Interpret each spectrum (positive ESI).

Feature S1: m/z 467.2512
    [467.2478,100] = C22H35N4O7+ precursor
    [425.2386,54] = C20H33N4O6+ (C2H2O lost)
    [407.2268,14] = C20H31N4O5+ (C2H4O2 lost)
    [383.2300,9] = C18H31N4O5+ (C4H4O2 lost)
    [362.2062,18] = C19H28N3O4+
    [338.2057,5] = C17H28N3O4+
    [320.1961,34] = C17H26N3O3+
    [308.1986,6]
    [276.2072,6] = C16H26N3O+
    [257.1636,7] = C16H21N2O+
    [254.1506,7] = C12H20N3O3+
    [151.1231,8] = C9H15N2+
    [149.1072,13] = C9H13N2+
    [137.1071,16] = C8H13N2+
    [130.0860,13] = C6H12NO2+
    [128.0705,11] = C6H10NO2+
    [126.0912,10] = C7H12NO+
    [120.0807,13] = C8H10N+
    [116.0704,14] = C5H10NO2+
    [110.0965,6] = C7H12N+
    [110.0708,6] = C5H8N3+
    [95.0601,9] = C5H7N2+
    [86.0962,35] = C5H12N+
    [84.0807,91] = C5H10N+
    [82.0651,7] = C5H8N+
    [72.0807,11] = C4H10N+
    [70.0651,32] = C4H8N+
    [67.0542,7] = C5H7+
-> Best ion formula, uncertain: C22H35N4O7+. Likely class: Carboxylic acids and derivatives. Eluted at 4.2 min.

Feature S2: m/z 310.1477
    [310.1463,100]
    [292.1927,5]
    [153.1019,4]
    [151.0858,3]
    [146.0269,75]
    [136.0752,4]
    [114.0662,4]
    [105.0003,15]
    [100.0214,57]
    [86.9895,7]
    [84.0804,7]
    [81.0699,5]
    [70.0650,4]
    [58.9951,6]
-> Fragments with one fitting formula: 84.0804 C5H10N+, 81.0699 C6H9+, 70.0650 C4H8N+. Tentative formulas, best first: C16H24NO3S+ (score 0.44, explains 82%). Eluted at 4.2 min.

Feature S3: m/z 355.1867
    [337.1740,66] = C17H25N2O5+ (H2O lost)
    [283.1687,7]
    [261.0215,7]
    [224.0914,54] = C11H14NO4+
    [206.0807,65] = C11H12NO3+
    [196.0965,7] = C10H14NO3+
    [194.1174,8] = C11H16NO2+
    [184.1116,16] = C13H14N+
    [178.0861,100] = C10H12NO2+
    [164.0704,7] = C9H10NO2+
    [160.0751,7] = C10H10NO+
    [150.0913,26] = C9H12NO+
    [132.0808,7] = C9H10N+
    [130.0860,8] = C6H12NO2+
    [122.0963,26] = C8H12N+
    [114.1276,8] = C7H16N+
    [111.0439,7] = C6H7O2+
    [105.0697,10] = C8H9+
    [93.0699,9] = C7H9+
    [86.0962,18] = C5H12N+
    [84.0807,70] = C5H10N+
    [82.0650,12] = C5H8N+
    [81.0697,10] = C6H9+
    [79.0541,7] = C6H7+
    [70.0650,26] = C4H8N+
    [69.0698,7] = C5H9+
    [68.0496,12] = C4H6N+
    [67.0542,8] = C5H7+
-> C17H27N2O6+; most likely C17H26N2O6 as [M+H]+. No structure assigned. Likely class: Carboxylic acids and derivatives. Eluted at 4.2 min.

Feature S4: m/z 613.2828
    [516.2961,18]
    [498.2899,42] = C23H48NO6S2+
    [480.2772,75] = C22H42NO10+
    [462.2661,96] = C22H40NO9+
    [337.2512,40]
    [319.2406,15]
    [227.1428,23] = C16H19O+
    [213.1624,15] = C16H21+
    [213.1225,10] = C10H17N2O3+
    [211.1468,12] = C16H19+
    [209.1317,23]
    [208.0634,17] = C7H14NO4S+
    [199.1479,12] = C15H19+
    [185.1316,16] = C14H17+
    [183.1160,12] = C14H15+
    [183.0763,12] = C8H11N2O3+
    [159.1167,15] = C12H15+
    [145.1010,13] = C11H13+
    [126.0219,83] = C2H8NO3S+
    [116.0701,11] = C5H10NO2+
    [91.0542,12] = C7H7+
    [89.0708,12] = C3H9N2O+
    [86.0964,54] = C5H12N+
    [84.0806,72] = C5H10N+
    [84.0442,22] = C4H6NO+
    [81.0697,10] = C6H9+
    [72.0806,19] = C4H10N+
    [70.0651,100] = C4H8N+
-> [M+NH4]+ of C26H45NO10S2; a weak lead is 3-Sulfocholyltaurine, CC(CCC(=O)NCCS(=O)(=O)O)C1CCC2C3C(O)CC4CC(OS(=O)(=O)O)CCC4(C)C3CC(O)C12C or something close to it. Likely class: Steroids and steroid derivatives. Eluted at 4.2 min.
Ranked candidates for C26H45NO10S2 [M+NH4]+: 3-Sulfocholyltaurine, CC(CCC(=O)NCCS(=O)(=O)O)C1CCC2C3C(O)CC4CC(OS(=O)(=O)O)CCC4(C)C3CC(O)C12C 0.16; CC(CCC(=O)NCCS(=O)(=O)O)C1CCC2C3C(OS(=O)(=O)O)CC4CC(O)CCC4(C)C3CC(O)C12C 0.08; CC(CCC(=O)NCCS(=O)(=O)O)C1CCC2C3C(OS(=O)(=O)O)C(O)C4CC(O)CCC4(C)C3CCC12C 0.05; not listed 0.71

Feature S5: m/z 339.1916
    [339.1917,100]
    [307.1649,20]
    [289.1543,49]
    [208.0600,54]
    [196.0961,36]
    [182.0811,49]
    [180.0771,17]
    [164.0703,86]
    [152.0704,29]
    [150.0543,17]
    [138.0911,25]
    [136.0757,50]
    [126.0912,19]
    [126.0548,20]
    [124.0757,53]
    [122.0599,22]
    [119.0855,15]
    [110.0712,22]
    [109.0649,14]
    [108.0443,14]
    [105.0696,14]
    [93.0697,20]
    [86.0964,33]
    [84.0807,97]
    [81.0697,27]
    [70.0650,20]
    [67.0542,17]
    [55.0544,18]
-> Neutral losses: CH4O to 307.1649. Tentative formulas, best first: C17H27N2O5+ (score 0.51, explains 96%). Under C17H27N2O5+: fragments: 307.1649 C16H23N2O4+, 289.1543 C16H21N2O3+, 208.0600 C10H10NO4+, 196.0961 C10H14NO3+, 182.0811 C9H12NO3+, 164.0703 C9H10NO2+, 152.0704 C8H10NO2+, 150.0543 C8H8NO2+, 138.0911 C8H12NO+, 136.0757 C8H10NO+, 126.0912 C7H12NO+, 126.0548 C6H8NO2+, 124.0757 C7H10NO+, 122.0599 C7H8NO+, 119.0855 C9H11+, 109.0649 C7H9O+, 108.0443 C6H6NO+, 105.0696 C8H9+, 93.0697 C7H9+, 86.0964 C5H12N+, 84.0807 C5H10N+, 81.0697 C6H9+, 70.0650 C4H8N+, 67.0542 C5H7+, 55.0544 C4H7+. Eluted at 4.2 min.

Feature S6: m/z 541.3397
    [541.3383,100] = C30H45N4O5+ precursor
    [377.2546,5] = C20H33N4O3+
    [303.1687,5] = C17H23N2O3+
    [248.1289,9] = C14H18NO3+
    [206.1174,8] = C12H16NO2+
    [191.0700,99] = C11H11O3+
    [163.0751,14] = C10H11O2+
    [155.1178,10] = C8H15N2O+
    [151.0754,12] = C9H11O2+
    [148.0515,7]
    [129.1385,13] = C7H17N2+
    [120.0806,6] = C8H10N+
    [116.0703,4] = C5H10NO2+
    [113.0709,5] = C5H9N2O+
    [112.1120,35] = C7H14N+
    [107.0491,18] = C7H7O+
    [100.0756,16] = C5H10NO+
    [98.0962,9] = C6H12N+
    [86.0965,14] = C5H12N+
    [84.0807,42] = C5H10N+
    [72.0807,11] = C4H10N+
    [70.0650,26] = C4H8N+
    [58.0652,7] = C3H8N+
-> C30H45N4O5+; most likely C30H44N4O5 as [M+H]+. No structure assigned. Eluted at 4.2 min.
Ranked candidates for C30H44N4O5 [M+H]+: COc1ccc(C=CC(=O)NCCCNCCCCNCCCNC(=O)CCc2ccc(O)cc2)cc1OC (in silico) 0.06; COc1ccc(C=CC(=O)NCCCNCCCCN(CCCN)C(=O)CCc2ccc(O)cc2)cc1OC (in silico) 0.04; not listed 0.90

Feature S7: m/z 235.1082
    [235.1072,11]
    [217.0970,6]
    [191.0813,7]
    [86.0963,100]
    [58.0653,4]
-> Best ion formula, uncertain: C12H15N2O3+. This spectrum alone may not be enough to confirm it. Eluted at 4.2 min.

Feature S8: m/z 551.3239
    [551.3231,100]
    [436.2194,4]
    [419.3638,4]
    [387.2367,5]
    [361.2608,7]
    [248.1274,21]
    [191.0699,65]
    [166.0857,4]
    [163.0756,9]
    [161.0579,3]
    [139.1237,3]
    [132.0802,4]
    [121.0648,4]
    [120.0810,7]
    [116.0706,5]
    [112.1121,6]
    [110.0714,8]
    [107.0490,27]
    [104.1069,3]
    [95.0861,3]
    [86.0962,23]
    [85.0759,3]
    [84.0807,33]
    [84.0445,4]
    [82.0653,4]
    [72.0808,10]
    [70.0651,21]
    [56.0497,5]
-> Fragments with one fitting formula: 132.0802 C9H10N+, 120.0810 C8H10N+, 116.0706 C5H10NO2+, 112.1121 C7H14N+, 95.0861 C7H11+, 86.0962 C5H12N+, 84.0807 C5H10N+, 84.0445 C4H6NO+, 82.0653 C5H8N+, 72.0808 C4H10N+, 70.0651 C4H8N+, 56.0497 C3H6N+. Possible markers: 86.0962 (leucine or isoleucine immonium), 84.0807 (lysine or pipecolate immonium), 70.0651 (proline immonium). Eluted at 4.2 min.

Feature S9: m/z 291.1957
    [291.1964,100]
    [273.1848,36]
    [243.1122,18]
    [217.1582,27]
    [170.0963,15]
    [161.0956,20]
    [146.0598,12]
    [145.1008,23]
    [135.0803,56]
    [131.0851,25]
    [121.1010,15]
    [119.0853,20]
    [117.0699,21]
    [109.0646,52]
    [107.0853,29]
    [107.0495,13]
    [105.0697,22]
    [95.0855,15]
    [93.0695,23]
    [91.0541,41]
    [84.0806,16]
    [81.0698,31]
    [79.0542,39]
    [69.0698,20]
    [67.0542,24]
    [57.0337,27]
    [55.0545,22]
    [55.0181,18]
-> Neutral losses: H2O to 273.1848. Fragments with one fitting formula: 145.1008 C11H13+, 131.0851 C10H11+, 121.1010 C9H13+, 119.0853 C9H11+, 117.0699 C9H9+, 107.0853 C8H11+, 107.0495 C7H7O+, 105.0697 C8H9+, 95.0855 C7H11+, 93.0695 C7H9+, 91.0541 C7H7+, 84.0806 C5H10N+, 81.0698 C6H9+, 79.0542 C6H7+, 69.0698 C5H9+, 67.0542 C5H7+, 57.0337 C3H5O+, 55.0545 C4H7+, 55.0181 C3H3O+. Possible markers: 91.0541 (benzyl or tropylium), 84.0806 (lysine or pipecolate immonium). Eluted at 4.2 min.

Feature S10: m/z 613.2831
    [516.2993,15] = C26H46NO7S+ (H3NO3S lost)
    [498.2868,42]
    [480.2771,49] = C22H42NO10+
    [462.2668,100] = C22H40NO9+
    [337.2526,36]
    [319.2416,23]
    [227.1785,11] = C17H23+
    [227.1425,17] = C16H19O+
    [213.1629,11] = C16H21+
    [211.1473,9] = C16H19+
    [209.1325,19]
    [208.0635,13] = C7H14NO4S+
    [199.1479,9] = C15H19+
    [159.1168,9] = C12H15+
    [145.1012,9] = C11H13+
    [143.0852,11] = C11H11+
    [133.1014,11] = C10H13+
    [131.0854,10] = C10H11+
    [126.0219,63] = C2H8NO3S+
    [120.0805,10] = C8H10N+
    [116.0706,9] = C5H10NO2+
    [107.0854,10] = C8H11+
    [95.0854,11] = C7H11+
    [86.0964,29] = C5H12N+
    [84.0807,43] = C5H10N+
    [81.0698,11] = C6H9+
    [72.0807,17] = C4H10N+
    [70.0651,65] = C4H8N+
-> [M+NH4]+ of C26H45NO10S2; a weak lead is 3-Sulfocholyltaurine, CC(CCC(=O)NCCS(=O)(=O)O)C1CCC2C3C(O)CC4CC(OS(=O)(=O)O)CCC4(C)C3CC(O)C12C or something close to it. Likely class: Steroids and steroid derivatives. Eluted at 4.2 min.
Ranked candidates for C26H45NO10S2 [M+NH4]+: 3-Sulfocholyltaurine, CC(CCC(=O)NCCS(=O)(=O)O)C1CCC2C3C(O)CC4CC(OS(=O)(=O)O)CCC4(C)C3CC(O)C12C 0.16; CC(CCC(=O)NCCS(=O)(=O)O)C1CCC2C3C(OS(=O)(=O)O)CC4CC(O)CCC4(C)C3CC(O)C12C 0.08; CC(CCC(=O)NCCS(=O)(=O)O)C1CCC2C3C(OS(=O)(=O)O)C(O)C4CC(O)CCC4(C)C3CCC12C 0.05; not listed 0.71

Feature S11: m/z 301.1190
    [301.1180,35] = C16H17N2O4+ precursor
    [283.2010,10]
    [283.1075,95] = C16H15N2O3+ (H2O lost)
    [255.1122,53] = C15H15N2O2+ (CH2O2 lost)
    [241.1195,11]
    [241.0969,100] = C14H13N2O2+ (C2H4O2 lost)
    [240.0890,14] = C14H12N2O2+•
    [229.0968,21] = C13H13N2O2+ (C3H4O2 lost)
    [227.1180,17] = C14H15N2O+ (C2H2O3 lost)
    [226.0733,40] = C13H10N2O2+•
    [225.0655,13] = C13H9N2O2+ (C3H8O2 lost)
    [213.1021,18] = C13H13N2O+ (C3H4O3 lost)
    [212.0936,14] = C13H12N2O+•
    [198.0779,18] = C12H10N2O+•
    [154.0859,10] = C8H12NO2+
    [142.0862,13] = C7H12NO2+
    [136.0755,13] = C8H10NO+
    [130.0862,9] = C6H12NO2+
    [128.0712,9] = C6H10NO2+
    [110.0964,24] = C7H12N+
    [95.0855,13] = C7H11+
    [86.0964,11]
    [84.0807,61] = C5H10N+
    [82.0651,16] = C5H8N+
    [81.0699,11] = C6H9+
    [70.0652,9] = C4H8N+
    [67.0542,12] = C5H7+
    [55.0181,12] = C3H3O+
-> C16H17N2O4+; most likely C16H16N2O4 as [M+H]+. No structure assigned. Eluted at 4.3 min.

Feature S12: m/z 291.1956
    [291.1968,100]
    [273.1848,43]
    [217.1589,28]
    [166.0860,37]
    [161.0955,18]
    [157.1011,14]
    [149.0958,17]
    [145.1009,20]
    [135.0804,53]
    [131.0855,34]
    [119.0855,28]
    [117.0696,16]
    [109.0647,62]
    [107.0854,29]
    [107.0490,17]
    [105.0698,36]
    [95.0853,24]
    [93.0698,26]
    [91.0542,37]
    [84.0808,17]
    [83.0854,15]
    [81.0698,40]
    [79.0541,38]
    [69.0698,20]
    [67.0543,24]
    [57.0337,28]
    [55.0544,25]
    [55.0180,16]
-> Neutral losses: H2O to 273.1848. Fragments with one fitting formula: 157.1011 C12H13+, 145.1009 C11H13+, 131.0855 C10H11+, 119.0855 C9H11+, 117.0696 C9H9+, 107.0854 C8H11+, 105.0698 C8H9+, 95.0853 C7H11+, 93.0698 C7H9+, 91.0542 C7H7+, 84.0808 C5H10N+, 83.0854 C6H11+, 81.0698 C6H9+, 79.0541 C6H7+, 69.0698 C5H9+, 67.0543 C5H7+, 57.0337 C3H5O+, 55.0544 C4H7+, 55.0180 C3H3O+. Possible markers: 91.0542 (benzyl or tropylium), 84.0808 (lysine or pipecolate immonium). Eluted at 4.3 min.

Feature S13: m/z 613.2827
    [516.2969,14] = C26H46NO7S+ (H3NO3S lost)
    [498.2888,44] = C23H48NO6S2+
    [480.2770,68] = C22H42NO10+
    [462.2670,100]
    [337.2514,31]
    [319.2421,24]
    [227.1429,18] = C16H19O+
    [209.1322,24]
    [208.0635,16] = C7H14NO4S+
    [199.1479,14] = C15H19+
    [185.1324,12] = C14H17+
    [183.1170,10] = C14H15+
    [171.1168,12] = C13H15+
    [159.1171,10] = C12H15+
    [157.1010,15] = C12H13+
    [145.1009,9] = C11H13+
    [143.0856,11] = C11H11+
    [133.1008,9] = C10H13+
    [126.0219,77] = C2H8NO3S+
    [119.0855,12] = C9H11+
    [107.0855,10] = C8H11+
    [105.0699,11] = C8H9+
    [95.0856,10] = C7H11+
    [86.0963,23] = C5H12N+
    [84.0807,29] = C5H10N+
    [81.0698,15] = C6H9+
    [72.0807,10] = C4H10N+
    [70.0651,38] = C4H8N+
-> [M+NH4]+ of C26H45NO10S2; a weak lead is 3-Sulfocholyltaurine, CC(CCC(=O)NCCS(=O)(=O)O)C1CCC2C3C(O)CC4CC(OS(=O)(=O)O)CCC4(C)C3CC(O)C12C or something close to it. Likely class: Steroids and steroid derivatives. Eluted at 4.3 min.
Ranked candidates for C26H45NO10S2 [M+NH4]+: 3-Sulfocholyltaurine, CC(CCC(=O)NCCS(=O)(=O)O)C1CCC2C3C(O)CC4CC(OS(=O)(=O)O)CCC4(C)C3CC(O)C12C 0.26; CC(CCC(=O)NCCS(=O)(=O)O)C1CCC2C3C(OS(=O)(=O)O)CC4CC(O)CCC4(C)C3CC(O)C12C 0.16; not listed 0.58

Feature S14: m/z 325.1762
    [325.1761,42] = C16H25N2O5+ precursor
    [307.1953,7]
    [289.1782,7]
    [182.0809,78] = C9H12NO3+
    [164.0704,100] = C9H10NO2+
    [160.0752,12] = C10H10NO+
    [136.0755,72] = C8H10NO+
    [130.0857,12] = C6H12NO2+
    [126.0912,44] = C7H12NO+
    [124.0754,11] = C7H10NO+
    [107.0857,7] = C8H11+
    [107.0489,11] = C7H7O+
    [105.0698,13] = C8H9+
    [95.0855,8] = C7H11+
    [95.0490,10] = C6H7O+
    [93.0697,11] = C7H9+
    [91.0541,12] = C7H7+
    [86.0963,12] = C5H12N+
    [84.0807,63] = C5H10N+
    [83.0854,31] = C6H11+
    [82.0649,7] = C5H8N+
    [81.0698,16] = C6H9+
    [79.0541,13] = C6H7+
    [71.0491,7] = C4H7O+
    [70.0650,10] = C4H8N+
    [69.0698,11] = C5H9+
    [67.0543,14] = C5H7+
    [55.0545,32] = C4H7+
-> Best ion formula, uncertain: C16H25N2O5+. Another ion of the same compound would help confirm this. Eluted at 4.3 min.

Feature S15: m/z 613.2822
    [516.2975,16] = C26H46NO7S+ (H3NO3S lost)
    [498.2879,42] = C23H48NO6S2+
    [480.2778,61]
    [462.2661,100]
    [337.2516,35]
    [319.2413,19]
    [241.1947,9] = C18H25+
    [227.1425,17] = C16H19O+
    [213.1633,10] = C16H21+
    [209.1320,21]
    [208.0637,11] = C7H14NO4S+
    [199.1485,14] = C15H19+
    [185.1320,10] = C14H17+
    [171.1165,9] = C13H15+
    [159.1164,12] = C12H15+
    [157.1012,14] = C12H13+
    [145.1011,12] = C11H13+
    [133.1011,9] = C10H13+
    [131.0853,9] = C10H11+
    [126.0219,69] = C2H8NO3S+
    [119.0856,11] = C9H11+
    [107.0855,10] = C8H11+
    [95.0855,11] = C7H11+
    [93.0698,9] = C7H9+
    [86.0962,14] = C5H12N+
    [84.0805,22] = C5H10N+
    [81.0697,11] = C6H9+
    [70.0651,22] = C4H8N+
-> [M+NH4]+ of C26H45NO10S2; a weak lead is 3-Sulfocholyltaurine, CC(CCC(=O)NCCS(=O)(=O)O)C1CCC2C3C(O)CC4CC(OS(=O)(=O)O)CCC4(C)C3CC(O)C12C or something close to it. Likely class: Steroids and steroid derivatives. Eluted at 4.4 min.
Ranked candidates for C26H45NO10S2 [M+NH4]+: 3-Sulfocholyltaurine, CC(CCC(=O)NCCS(=O)(=O)O)C1CCC2C3C(O)CC4CC(OS(=O)(=O)O)CCC4(C)C3CC(O)C12C 0.26; CC(CCC(=O)NCCS(=O)(=O)O)C1CCC2C3C(OS(=O)(=O)O)CC4CC(O)CCC4(C)C3CC(O)C12C 0.16; not listed 0.58

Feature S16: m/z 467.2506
    [467.2452,13] = C22H35N4O7+ precursor
    [297.1442,56] = C14H21N2O5+
    [279.1327,6] = C14H19N2O4+
    [261.1229,11] = C14H17N2O3+
    [253.1548,6] = C13H21N2O3+
    [235.1441,8] = C13H19N2O2+
    [192.1018,18] = C11H14NO2+
    [148.1119,100] = C10H14N+
    [108.0442,5] = C6H6NO+
    [86.0964,5] = C5H12N+
    [84.0807,21] = C5H10N+
-> Best ion formula, uncertain: C22H35N4O7+. Likely class: Carboxylic acids and derivatives. Eluted at 4.4 min.

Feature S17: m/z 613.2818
    [516.2996,13] = C26H46NO7S+ (H3NO3S lost)
    [498.2873,40]
    [480.2770,55] = C22H42NO10+
    [462.2660,100]
    [337.2517,32]
    [319.2414,19]
    [227.1428,16] = C16H19O+
    [213.1631,8] = C16H21+
    [209.1324,17]
    [208.0640,14] = C7H14NO4S+
    [199.1477,13] = C15H19+
    [185.1322,7] = C14H17+
    [171.1167,7] = C13H15+
    [159.1161,10] = C12H15+
    [157.1013,12] = C12H13+
    [147.1166,6] = C11H15+
    [145.1008,10] = C11H13+
    [133.1011,8] = C10H13+
    [126.0218,60] = C2H8NO3S+
    [119.0855,9] = C9H11+
    [107.0854,7] = C8H11+
    [105.0699,11] = C8H9+
    [95.0853,9] = C7H11+
    [93.0697,7] = C7H9+
    [86.0963,10] = C5H12N+
    [84.0808,11] = C5H10N+
    [81.0698,7] = C6H9+
    [70.0650,15] = C4H8N+
-> [M+NH4]+ of C26H45NO10S2; a weak lead is 3-Sulfocholyltaurine, CC(CCC(=O)NCCS(=O)(=O)O)C1CCC2C3C(O)CC4CC(OS(=O)(=O)O)CCC4(C)C3CC(O)C12C or something close to it. Likely class: Steroids and steroid derivatives. Eluted at 4.4 min.
Ranked candidates for C26H45NO10S2 [M+NH4]+: 3-Sulfocholyltaurine, CC(CCC(=O)NCCS(=O)(=O)O)C1CCC2C3C(O)CC4CC(OS(=O)(=O)O)CCC4(C)C3CC(O)C12C 0.26; CC(CCC(=O)NCCS(=O)(=O)O)C1CCC2C3C(OS(=O)(=O)O)CC4CC(O)CCC4(C)C3CC(O)C12C 0.16; not listed 0.58

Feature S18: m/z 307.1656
    [307.1643,12] = C16H23N2O4+ precursor
    [289.1809,9]
    [289.1524,8] = C16H21N2O3+ (H2O lost)
    [184.0970,17] = C9H14NO3+
    [182.0812,30] = C9H12NO3+
    [166.0863,26] = C9H12NO2+
    [164.0705,100] = C9H10NO2+
    [152.0704,11] = C8H10NO2+
    [138.0911,44] = C8H12NO+
    [136.0758,60] = C8H10NO+
    [126.0914,7] = C7H12NO+
    [124.0756,71] = C7H10NO+
    [121.0645,5] = C8H9O+
    [119.0857,6] = C9H11+
    [109.0649,7] = C7H9O+
    [107.0855,5] = C8H11+
    [107.0489,5] = C7H7O+
    [105.0698,10] = C8H9+
    [96.0807,12] = C6H10N+
    [95.0855,7] = C7H11+
    [95.0490,7] = C6H7O+
    [93.0697,8] = C7H9+
    [91.0542,10] = C7H7+
    [84.0807,13] = C5H10N+
    [81.0698,13] = C6H9+
    [79.0541,14] = C6H7+
    [67.0543,8] = C5H7+
    [55.0545,8] = C4H7+
-> Best ion formula, uncertain: C16H23N2O4+. Eluted at 4.4 min.

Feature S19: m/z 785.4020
    [573.2847,21]
    [545.2863,5]
    [387.2050,13]
    [288.1376,11]
    [213.1224,8] = C10H17N2O3+
    [132.0840,100] = C6H14NS+
    [86.0963,5] = C5H12N+
    [84.0807,62] = C5H10N+
    [70.0651,23] = C4H8N+
    [61.0107,8] = C2H5S+
-> C38H57N8O8S+; most likely C38H56N8O8S as [M+H]+. No structure assigned. Eluted at 4.4 min.
Ranked candidates for C38H56N8O8S [M+H]+: CSCCC(C(=O)NC(CCC(N)=O)C(=O)NC(C(=O)NC(Cc1c[nH]c2ccccc12)C(=O)N1CCCC1C(=O)N1CCCC1C(=O)O)C(C)C)N(C)C (in silico) 0.10; not listed 0.90

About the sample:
Species: Mus musculus
Acquired on: Q Exactive
Study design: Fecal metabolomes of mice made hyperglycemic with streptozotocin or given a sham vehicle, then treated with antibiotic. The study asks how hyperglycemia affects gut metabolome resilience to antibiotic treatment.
Method: Q Exactive
Strain: C57BL/6J
Material: feces
Project: Hyperglycemic Gut Antibiotic Resilience
